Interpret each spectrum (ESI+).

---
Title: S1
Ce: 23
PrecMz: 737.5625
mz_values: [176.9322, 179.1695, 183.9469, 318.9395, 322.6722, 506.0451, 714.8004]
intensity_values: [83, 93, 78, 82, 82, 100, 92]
Tentative composition C49H78KO2+. Another ion of the same compound would help confirm this. Some main peaks are unassigned, so the spectrum may be mixed. Retention time: 717 s.

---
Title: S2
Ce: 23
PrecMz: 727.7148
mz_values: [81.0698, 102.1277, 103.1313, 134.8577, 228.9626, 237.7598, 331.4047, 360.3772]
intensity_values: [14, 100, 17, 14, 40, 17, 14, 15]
Tentative composition C49H92NO2+. What was isolated is the M+1 isotope of that ion. Retention time: 733 s.

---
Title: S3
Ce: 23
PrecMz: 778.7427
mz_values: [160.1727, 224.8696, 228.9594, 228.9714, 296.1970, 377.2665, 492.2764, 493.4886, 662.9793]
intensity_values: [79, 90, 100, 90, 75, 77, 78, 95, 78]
Tentative composition C53H96NO2+. A better scan would help confirm this. Some main peaks are unassigned, so the spectrum may be mixed. Retention time: 745 s.

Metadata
Species: Homo sapiens
MS platform: Thermo Orbitrap Exploris 240
Study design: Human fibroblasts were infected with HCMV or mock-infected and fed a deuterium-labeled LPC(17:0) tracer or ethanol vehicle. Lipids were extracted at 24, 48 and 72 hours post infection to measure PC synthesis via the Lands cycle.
Treatment: mock infection
Time: 72 hours post infection
Strain: HFF-hTERT fibroblasts
Material: cultured fibroblast cells
Sample metadata: infection status: Uninfected
Data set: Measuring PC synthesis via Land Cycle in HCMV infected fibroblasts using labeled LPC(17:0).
